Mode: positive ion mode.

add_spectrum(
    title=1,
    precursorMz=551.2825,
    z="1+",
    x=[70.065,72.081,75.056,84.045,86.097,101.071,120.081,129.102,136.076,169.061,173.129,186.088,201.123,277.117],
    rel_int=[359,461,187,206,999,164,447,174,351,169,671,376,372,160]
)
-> Tentative composition C25H39N6O8+. It comes off at 2.4 min.
Fragment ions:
  m/z 70.065 C4H8N+
  m/z 72.081 C4H10N+
  m/z 75.056 C2H7N2O+
  m/z 84.045 C4H6NO+
  m/z 86.097 C5H12N+
  m/z 101.071 C4H9N2O+
  m/z 136.076 C8H10NO+
  m/z 169.061 C7H9N2O3+
  m/z 173.129 C8H17N2O2+
  m/z 186.088 C7H12N3O3+
  m/z 201.123 C9H17N2O3+

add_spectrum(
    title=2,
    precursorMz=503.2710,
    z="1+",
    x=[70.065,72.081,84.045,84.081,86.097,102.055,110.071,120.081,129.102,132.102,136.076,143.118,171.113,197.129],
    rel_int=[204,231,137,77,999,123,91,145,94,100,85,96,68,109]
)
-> Tentative composition C22H39N4O9+. It comes off at 2.4 min.
Fragment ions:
  m/z 70.065 C4H8N+
  m/z 72.081 C4H10N+
  m/z 84.045 C4H6NO+
  m/z 84.081 C5H10N+
  m/z 86.097 C5H12N+
  m/z 102.055 C4H8NO2+
  m/z 110.071 C5H8N3+
  m/z 132.102 C6H14NO2+
  m/z 136.076 C8H10NO+
  m/z 143.118 C7H15N2O+
  m/z 171.113 C8H15N2O2+
  m/z 197.129 C10H17N2O2+

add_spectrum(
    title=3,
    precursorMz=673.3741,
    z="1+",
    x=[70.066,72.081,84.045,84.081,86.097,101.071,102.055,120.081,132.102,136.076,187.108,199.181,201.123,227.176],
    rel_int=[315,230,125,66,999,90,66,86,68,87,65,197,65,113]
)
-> Low-mass fragments fit 136.076 C8H10NO+, 102.055 C4H8NO2+, 101.071 C4H9N2O+, 86.097 C5H12N+, 84.081 C5H10N+, 84.045 C4H6NO+, 72.081 C4H10N+, 70.066 C4H8N+. Formula: undetermined. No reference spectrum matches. It comes off at 2.4 min.

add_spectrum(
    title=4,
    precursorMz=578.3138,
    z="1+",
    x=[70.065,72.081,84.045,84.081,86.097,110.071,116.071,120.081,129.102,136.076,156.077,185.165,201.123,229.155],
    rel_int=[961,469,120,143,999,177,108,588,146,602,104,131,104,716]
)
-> Low-mass fragments fit 116.071 C5H10NO2+, 86.097 C5H12N+, 84.081 C5H10N+, 84.045 C4H6NO+, 72.081 C4H10N+, 70.065 C4H8N+. Formula: undetermined. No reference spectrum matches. It comes off at 2.4 min.

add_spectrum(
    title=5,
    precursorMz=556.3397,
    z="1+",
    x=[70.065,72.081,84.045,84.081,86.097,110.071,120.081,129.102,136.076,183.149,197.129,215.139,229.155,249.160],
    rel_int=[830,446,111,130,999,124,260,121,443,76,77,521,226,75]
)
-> Low-mass fragments fit 86.097 C5H12N+, 84.081 C5H10N+, 84.045 C4H6NO+, 72.081 C4H10N+, 70.065 C4H8N+. Formula: undetermined. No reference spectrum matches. It comes off at 2.4 min.

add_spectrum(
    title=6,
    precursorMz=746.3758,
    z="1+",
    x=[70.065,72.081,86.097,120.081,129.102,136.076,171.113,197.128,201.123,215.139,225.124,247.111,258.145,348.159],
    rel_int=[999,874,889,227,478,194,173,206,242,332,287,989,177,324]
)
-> Tentative composition C32H56N7O11S+. It comes off at 2.5 min.
Fragment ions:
  m/z 70.065 C4H8N+
  m/z 72.081 C4H10N+
  m/z 86.097 C5H12N+
  m/z 136.076 C8H10NO+
  m/z 171.113 C8H15N2O2+
  m/z 197.128 C10H17N2O2+
  m/z 201.123 C9H17N2O3+
  m/z 215.139 C10H19N2O3+
  m/z 225.124 C11H17N2O3+

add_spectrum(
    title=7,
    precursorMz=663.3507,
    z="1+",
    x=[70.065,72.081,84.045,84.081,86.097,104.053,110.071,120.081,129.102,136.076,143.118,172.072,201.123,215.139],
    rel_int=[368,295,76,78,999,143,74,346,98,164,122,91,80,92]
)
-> Low-mass fragments fit 86.097 C5H12N+, 84.081 C5H10N+, 84.045 C4H6NO+, 72.081 C4H10N+, 70.065 C4H8N+. Formula: undetermined. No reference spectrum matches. It comes off at 2.5 min.

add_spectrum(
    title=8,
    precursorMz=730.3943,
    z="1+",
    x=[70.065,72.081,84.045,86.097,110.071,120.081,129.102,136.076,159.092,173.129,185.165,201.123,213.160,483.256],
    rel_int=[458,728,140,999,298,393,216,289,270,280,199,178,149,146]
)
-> Low-mass fragments fit 159.092 C10H11N2+, 86.097 C5H12N+, 84.045 C4H6NO+, 72.081 C4H10N+, 70.065 C4H8N+. Formula: undetermined. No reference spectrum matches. It comes off at 2.5 min.

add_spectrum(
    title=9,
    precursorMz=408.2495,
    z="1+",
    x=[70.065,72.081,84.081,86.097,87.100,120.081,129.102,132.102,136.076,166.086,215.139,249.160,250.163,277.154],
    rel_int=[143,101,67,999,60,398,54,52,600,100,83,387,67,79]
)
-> Tentatively Tyr-Leu-Ile, CCC(C)C(NC(=O)C(CC(C)C)NC(=O)C(N)Cc1ccc(O)cc1)C(=O)O or a related isomer (C21H33N3O5, [M+H]+). It comes off at 2.5 min.
Fragment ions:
  m/z 70.065 C4H8N+
  m/z 72.081 C4H10N+
  m/z 84.081 C5H10N+
  m/z 86.097 C5H12N+
  m/z 132.102 C6H14NO2+
  m/z 136.076 C8H10NO+
  m/z 166.086 C9H12NO2+
  m/z 215.139 C10H19N2O3+
  m/z 249.160 C14H21N2O2+
  m/z 277.154 C15H21N2O3+

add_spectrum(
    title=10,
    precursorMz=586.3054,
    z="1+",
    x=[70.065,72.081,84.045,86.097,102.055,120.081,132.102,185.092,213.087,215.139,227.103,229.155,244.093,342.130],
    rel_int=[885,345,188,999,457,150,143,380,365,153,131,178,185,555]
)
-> Tentatively CCC(C)C(NC(=O)C(CC(=O)O)NC(=O)C(NC(=O)C1CCCN1C(=O)C(N)CCC(=O)O)C(C)CC)C(=O)O or a related isomer (C26H43N5O10, [M+H]+). Class: Polypeptides. It comes off at 2.5 min.
Fragment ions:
  m/z 70.065 C4H8N+
  m/z 72.081 C4H10N+
  m/z 84.045 C4H6NO+
  m/z 86.097 C5H12N+
  m/z 102.055 C4H8NO2+
  m/z 132.102 C6H14NO2+
  m/z 185.092 C8H13N2O3+
  m/z 213.087 C9H13N2O4+
  m/z 215.139 C10H19N2O3+
  m/z 227.103 C10H15N2O4+
  m/z 229.155 C11H21N2O3+
  m/z 244.093 C9H14N3O5+
  m/z 342.130 C14H20N3O7+

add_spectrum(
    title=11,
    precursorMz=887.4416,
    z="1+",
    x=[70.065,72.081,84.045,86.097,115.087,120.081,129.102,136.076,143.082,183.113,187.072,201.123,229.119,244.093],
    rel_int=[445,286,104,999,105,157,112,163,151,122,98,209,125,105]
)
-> Low-mass fragments fit 143.082 C6H11N2O2+, 115.087 C5H11N2O+, 86.097 C5H12N+, 84.045 C4H6NO+, 72.081 C4H10N+, 70.065 C4H8N+. Formula: undetermined. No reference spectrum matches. It comes off at 2.6 min.

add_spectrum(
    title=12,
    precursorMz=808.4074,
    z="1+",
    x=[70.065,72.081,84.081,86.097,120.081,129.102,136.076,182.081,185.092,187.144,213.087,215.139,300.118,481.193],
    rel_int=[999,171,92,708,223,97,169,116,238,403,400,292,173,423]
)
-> Likely formula C37H57N7O13 ([M+H]+, ion C37H58N7O13+). It comes off at 2.6 min.
Fragment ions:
  m/z 70.065 C4H8N+
  m/z 72.081 C4H10N+
  m/z 84.081 C5H10N+
  m/z 86.097 C5H12N+
  m/z 136.076 C8H10NO+
  m/z 182.081 C9H12NO3+
  m/z 185.092 C8H13N2O3+
  m/z 187.144 C9H19N2O2+
  m/z 213.087 C9H13N2O4+
  m/z 215.139 C10H19N2O3+
  m/z 300.118 C12H18N3O6+

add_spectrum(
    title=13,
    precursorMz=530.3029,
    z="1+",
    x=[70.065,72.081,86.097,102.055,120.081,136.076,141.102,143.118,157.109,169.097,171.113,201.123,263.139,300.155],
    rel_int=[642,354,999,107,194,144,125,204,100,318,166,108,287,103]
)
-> Low-mass fragments fit 102.055 C4H8NO2+, 86.097 C5H12N+, 72.081 C4H10N+, 70.065 C4H8N+. Formula: undetermined. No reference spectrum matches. It comes off at 2.6 min.

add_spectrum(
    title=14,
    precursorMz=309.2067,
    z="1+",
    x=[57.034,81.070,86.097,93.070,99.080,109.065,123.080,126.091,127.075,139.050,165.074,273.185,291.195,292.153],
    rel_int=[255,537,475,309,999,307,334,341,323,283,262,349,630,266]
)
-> Mass differences fit H2O to 291.195. Low-mass fragments fit 93.070 C7H9+, 86.097 C5H12N+, 81.070 C6H9+, 57.034 C3H5O+. Formula: undetermined. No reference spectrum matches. It comes off at 2.6 min.

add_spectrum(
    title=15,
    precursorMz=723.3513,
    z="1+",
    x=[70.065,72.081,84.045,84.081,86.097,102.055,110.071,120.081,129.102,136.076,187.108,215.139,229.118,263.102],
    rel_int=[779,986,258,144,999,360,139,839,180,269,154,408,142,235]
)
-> Tentative composition C33H51N6O12+. It comes off at 2.6 min.
Fragment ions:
  m/z 70.065 C4H8N+
  m/z 72.081 C4H10N+
  m/z 84.045 C4H6NO+
  m/z 84.081 C5H10N+
  m/z 86.097 C5H12N+
  m/z 102.055 C4H8NO2+
  m/z 110.071 C5H8N3+
  m/z 136.076 C8H10NO+
  m/z 187.108 C8H15N2O3+
  m/z 215.139 C10H19N2O3+
  m/z 263.102 C13H15N2O4+

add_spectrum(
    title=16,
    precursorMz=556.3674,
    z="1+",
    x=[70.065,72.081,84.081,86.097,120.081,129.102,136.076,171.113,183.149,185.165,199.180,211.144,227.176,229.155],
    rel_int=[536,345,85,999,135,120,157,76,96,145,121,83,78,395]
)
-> Likely formula C27H49N5O7 ([M+H]+, ion C27H50N5O7+). It comes off at 2.6 min.
Fragment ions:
  m/z 70.065 C4H8N+
  m/z 72.081 C4H10N+
  m/z 84.081 C5H10N+
  m/z 86.097 C5H12N+
  m/z 136.076 C8H10NO+
  m/z 171.113 C8H15N2O2+
  m/z 183.149 C10H19N2O+
  m/z 185.165 C10H21N2O+
  m/z 199.180 C11H23N2O+
  m/z 211.144 C11H19N2O2+
  m/z 227.176 C12H23N2O2+
  m/z 229.155 C11H21N2O3+

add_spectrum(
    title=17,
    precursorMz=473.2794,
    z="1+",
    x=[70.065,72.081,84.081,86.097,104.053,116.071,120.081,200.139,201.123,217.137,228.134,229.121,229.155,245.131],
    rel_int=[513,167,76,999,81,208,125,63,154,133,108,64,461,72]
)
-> Low-mass fragments fit 116.071 C5H10NO2+, 86.097 C5H12N+, 84.081 C5H10N+, 72.081 C4H10N+, 70.065 C4H8N+. Formula candidates: C22H41N4O5S+ (score 0.08, explains 97%). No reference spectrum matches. It comes off at 2.7 min.

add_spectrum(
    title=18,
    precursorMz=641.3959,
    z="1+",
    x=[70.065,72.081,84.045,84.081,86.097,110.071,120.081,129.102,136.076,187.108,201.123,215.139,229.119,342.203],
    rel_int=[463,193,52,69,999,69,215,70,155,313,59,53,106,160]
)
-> Low-mass fragments fit 86.097 C5H12N+, 84.081 C5H10N+, 84.045 C4H6NO+, 72.081 C4H10N+, 70.065 C4H8N+. Formula: undetermined. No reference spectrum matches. It comes off at 2.7 min.

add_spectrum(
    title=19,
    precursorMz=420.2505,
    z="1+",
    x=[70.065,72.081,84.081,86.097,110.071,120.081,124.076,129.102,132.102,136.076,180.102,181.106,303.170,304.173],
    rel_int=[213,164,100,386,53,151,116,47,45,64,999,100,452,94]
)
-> Low-mass fragments fit 86.097 C5H12N+, 84.081 C5H10N+, 72.081 C4H10N+, 70.065 C4H8N+. Formula: undetermined. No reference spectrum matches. It comes off at 2.8 min.

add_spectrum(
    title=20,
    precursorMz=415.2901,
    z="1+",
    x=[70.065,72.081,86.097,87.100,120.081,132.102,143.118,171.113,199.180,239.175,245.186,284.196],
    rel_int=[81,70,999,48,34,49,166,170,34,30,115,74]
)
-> Tentatively CC(C)CC(NC(=O)C(CC(C)C)NC(=O)C(NC(=O)C(C)N)C(C)C)C(=O)O or a related isomer (C20H38N4O5, [M+H]+). Class: Polypeptides. It comes off at 2.8 min.
Fragment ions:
  m/z 70.065 C4H8N+
  m/z 72.081 C4H10N+
  m/z 86.097 C5H12N+
  m/z 132.102 C6H14NO2+
  m/z 143.118 C7H15N2O+
  m/z 171.113 C8H15N2O2+
  m/z 245.186 C12H25N2O3+
  m/z 284.196 C14H26N3O3+

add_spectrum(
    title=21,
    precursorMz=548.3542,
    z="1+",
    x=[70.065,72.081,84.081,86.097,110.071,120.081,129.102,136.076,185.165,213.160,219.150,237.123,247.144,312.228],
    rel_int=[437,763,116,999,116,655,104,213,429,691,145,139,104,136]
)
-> Low-mass fragments fit 86.097 C5H12N+, 84.081 C5H10N+, 72.081 C4H10N+, 70.065 C4H8N+. Formula: undetermined. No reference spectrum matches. It comes off at 2.8 min.

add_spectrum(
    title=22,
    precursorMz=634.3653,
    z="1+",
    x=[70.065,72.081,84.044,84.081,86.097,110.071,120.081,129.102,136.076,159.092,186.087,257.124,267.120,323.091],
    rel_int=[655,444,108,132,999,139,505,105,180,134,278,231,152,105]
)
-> Low-mass fragments fit 159.092 C10H11N2+, 136.076 C8H10NO+, 86.097 C5H12N+, 84.081 C5H10N+, 84.044 C4H6NO+, 72.081 C4H10N+, 70.065 C4H8N+. Formula: undetermined. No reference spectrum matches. It comes off at 2.8 min.

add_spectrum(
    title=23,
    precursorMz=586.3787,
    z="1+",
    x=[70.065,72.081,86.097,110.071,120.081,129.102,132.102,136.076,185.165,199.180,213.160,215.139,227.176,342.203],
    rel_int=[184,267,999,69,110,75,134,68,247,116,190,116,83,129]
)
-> Likely formula C28H51N5O8 ([M+H]+, ion C28H52N5O8+). It comes off at 2.9 min.
Fragment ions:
  m/z 70.065 C4H8N+
  m/z 72.081 C4H10N+
  m/z 86.097 C5H12N+
  m/z 110.071 C5H8N3+
  m/z 132.102 C6H14NO2+
  m/z 136.076 C8H10NO+
  m/z 185.165 C10H21N2O+
  m/z 199.180 C11H23N2O+
  m/z 213.160 C11H21N2O2+
  m/z 215.139 C10H19N2O3+
  m/z 227.176 C12H23N2O2+
  m/z 342.203 C16H28N3O5+

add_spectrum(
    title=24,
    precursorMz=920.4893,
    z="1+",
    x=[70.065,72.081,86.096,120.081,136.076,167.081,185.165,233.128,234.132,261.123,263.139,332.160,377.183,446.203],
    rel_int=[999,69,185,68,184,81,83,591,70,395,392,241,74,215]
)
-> Low-mass fragments fit 86.096 C5H12N+, 72.081 C4H10N+, 70.065 C4H8N+. Formula: undetermined. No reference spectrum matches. It comes off at 2.9 min.

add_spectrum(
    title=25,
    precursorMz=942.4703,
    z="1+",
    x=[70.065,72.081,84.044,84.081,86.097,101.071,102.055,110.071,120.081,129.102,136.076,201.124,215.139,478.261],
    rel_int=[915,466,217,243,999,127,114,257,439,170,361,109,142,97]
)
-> Low-mass fragments fit 102.055 C4H8NO2+, 101.071 C4H9N2O+, 86.097 C5H12N+, 84.081 C5H10N+, 84.044 C4H6NO+, 72.081 C4H10N+, 70.065 C4H8N+. Formula: undetermined. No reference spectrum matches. It comes off at 2.9 min.

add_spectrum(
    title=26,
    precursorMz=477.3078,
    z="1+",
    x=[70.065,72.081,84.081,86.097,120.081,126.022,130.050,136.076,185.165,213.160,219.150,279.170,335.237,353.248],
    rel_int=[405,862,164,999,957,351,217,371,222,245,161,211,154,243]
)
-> Likely formula C25H40N4O5 ([M+H]+, ion C25H41N4O5+). Class: Polypeptides. It comes off at 2.9 min.
Fragment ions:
  m/z 70.065 C4H8N+
  m/z 72.081 C4H10N+
  m/z 84.081 C5H10N+
  m/z 86.097 C5H12N+
  m/z 130.050 C5H8NO3+
  m/z 136.076 C8H10NO+
  m/z 185.165 C10H21N2O+
  m/z 213.160 C11H21N2O2+
  m/z 219.150 C13H19N2O+
  m/z 279.170 C15H23N2O3+

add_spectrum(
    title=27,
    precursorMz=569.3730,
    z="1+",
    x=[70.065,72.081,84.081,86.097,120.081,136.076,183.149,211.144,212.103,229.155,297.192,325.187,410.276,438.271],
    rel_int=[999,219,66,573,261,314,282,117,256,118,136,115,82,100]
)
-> Low-mass fragments fit 86.097 C5H12N+, 84.081 C5H10N+, 72.081 C4H10N+, 70.065 C4H8N+. Formula: undetermined. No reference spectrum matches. It comes off at 2.9 min.

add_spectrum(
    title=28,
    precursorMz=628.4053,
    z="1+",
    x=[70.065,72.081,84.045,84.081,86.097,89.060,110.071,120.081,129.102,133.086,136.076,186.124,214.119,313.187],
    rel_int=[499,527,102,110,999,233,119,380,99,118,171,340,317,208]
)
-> Low-mass fragments fit 133.086 C6H13O3+, 89.060 C4H9O2+, 86.097 C5H12N+, 84.081 C5H10N+, 84.045 C4H6NO+, 72.081 C4H10N+, 70.065 C4H8N+. Formula: undetermined. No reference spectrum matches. It comes off at 2.9 min.

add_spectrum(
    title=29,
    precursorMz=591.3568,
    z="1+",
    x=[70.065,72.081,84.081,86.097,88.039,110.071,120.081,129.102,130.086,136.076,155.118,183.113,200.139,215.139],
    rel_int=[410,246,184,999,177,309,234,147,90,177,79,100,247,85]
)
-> Low-mass fragments fit 88.039 C3H6NO2+, 86.097 C5H12N+, 84.081 C5H10N+, 72.081 C4H10N+, 70.065 C4H8N+. Formula: undetermined. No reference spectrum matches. It comes off at 2.9 min.

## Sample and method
Species: Mus musculus
Acquired on: Q Exactive
Study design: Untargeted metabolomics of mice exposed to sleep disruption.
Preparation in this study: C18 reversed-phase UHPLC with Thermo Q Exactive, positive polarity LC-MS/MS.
Strain: C57BL/6N
Treatment: sleep disruption (group not specified)
Method: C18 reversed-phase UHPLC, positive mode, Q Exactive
Project: ONR MouseStudy
